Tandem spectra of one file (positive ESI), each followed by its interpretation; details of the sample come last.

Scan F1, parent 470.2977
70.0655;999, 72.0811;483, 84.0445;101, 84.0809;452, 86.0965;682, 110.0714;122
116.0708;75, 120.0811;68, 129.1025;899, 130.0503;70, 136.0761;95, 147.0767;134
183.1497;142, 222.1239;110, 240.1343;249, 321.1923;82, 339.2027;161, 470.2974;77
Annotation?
Likely formula C22H39N5O6 ([M+H]+, ion C22H40N5O6+). Eluted at 140 s.
Peaks: 470.2974 C22H40N5O6+ (precursor) | 339.2027 C16H27N4O4+ | 321.1923 C16H25N4O3+ | 240.1343 C11H18N3O3+ | 222.1239 C11H16N3O2+ | 183.1497 C10H19N2O+ | 147.0767 C5H11N2O3+ | 136.0761 C8H10NO+ | 130.0503 C5H8NO3+ | 129.1025 C6H13N2O+ | 120.0811 C8H10N+ | 116.0708 C5H10NO2+ | 110.0714 C5H8N3+ | 86.0965 C5H12N+ | 84.0809 C5H10N+ | 84.0445 C4H6NO+ | 72.0811 C4H10N+ | 70.0655 C4H8N+

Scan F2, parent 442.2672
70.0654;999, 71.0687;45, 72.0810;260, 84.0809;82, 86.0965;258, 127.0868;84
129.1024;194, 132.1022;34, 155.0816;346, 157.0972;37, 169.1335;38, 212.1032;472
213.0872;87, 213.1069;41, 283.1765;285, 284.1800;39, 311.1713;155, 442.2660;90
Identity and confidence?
Likely formula C20H35N5O6 ([M+H]+, ion C20H36N5O6+). Likely class: Polypeptides. Eluted at 141 s.
Peaks: 442.2660 C20H36N5O6+ (precursor) | 311.1713 C14H23N4O4+ | 283.1765 C13H23N4O3+ | 213.0872 C9H13N2O4+ | 212.1032 C9H14N3O3+ | 155.0816 C7H11N2O2+ | 129.1024 C6H13N2O+ | 127.0868 C6H11N2O+ | 86.0965 C5H12N+ | 84.0809 C5H10N+ | 72.0810 C4H10N+ | 70.0654 C4H8N+

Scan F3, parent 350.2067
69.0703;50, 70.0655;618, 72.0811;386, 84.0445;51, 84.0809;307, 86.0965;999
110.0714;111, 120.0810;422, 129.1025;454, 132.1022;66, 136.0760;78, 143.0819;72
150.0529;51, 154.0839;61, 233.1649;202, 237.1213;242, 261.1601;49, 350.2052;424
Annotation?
Likely formula C18H27N3O4 ([M+H]+, ion C18H28N3O4+). This scan alone may not settle the call. Eluted at 139 s.
Candidates for C18H27N3O4 [M+H]+, with the chance of each: Phe-Ile-Ala, CCC(C)C(NC(=O)C(N)Cc1ccccc1)C(=O)NC(C)C(=O)O, p=0.05 | Leu-Phe-Ala, CC(C)CC(N)C(=O)NC(Cc1ccccc1)C(=O)NC(C)C(=O)O, p=0.05 | Ile-Phe-Ala, CCC(C)C(N)C(=O)NC(Cc1ccccc1)C(=O)NC(C)C(=O)O, p=0.03 | something else, p=0.87
Peaks: 350.2052 C18H28N3O4+ (precursor) | 261.1601 C15H21N2O2+ (loss of C3H7NO2) | 233.1649 C14H21N2O+ | 143.0819 C6H11N2O2+ | 136.0760 C8H10NO+ | 132.1022 C6H14NO2+ | 129.1025 C6H13N2O+ | 120.0810 C8H10N+ | 110.0714 C5H8N3+ | 86.0965 C5H12N+ | 84.0809 C5H10N+ | 84.0445 C4H6NO+ | 72.0811 C4H10N+ | 70.0655 C4H8N+ | 69.0703 C5H9+

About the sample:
Organism or sample type: Bacteroides salanitronis
Mass spectrometer: Q Exactive
Preparation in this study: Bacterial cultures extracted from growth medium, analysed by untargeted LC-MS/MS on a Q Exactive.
Treatment: no bile acids (control)
Strain: G000190575 | Phocaeicola salanitronis DSM 18170
Material: bacterial culture
Time: 72 h
Study: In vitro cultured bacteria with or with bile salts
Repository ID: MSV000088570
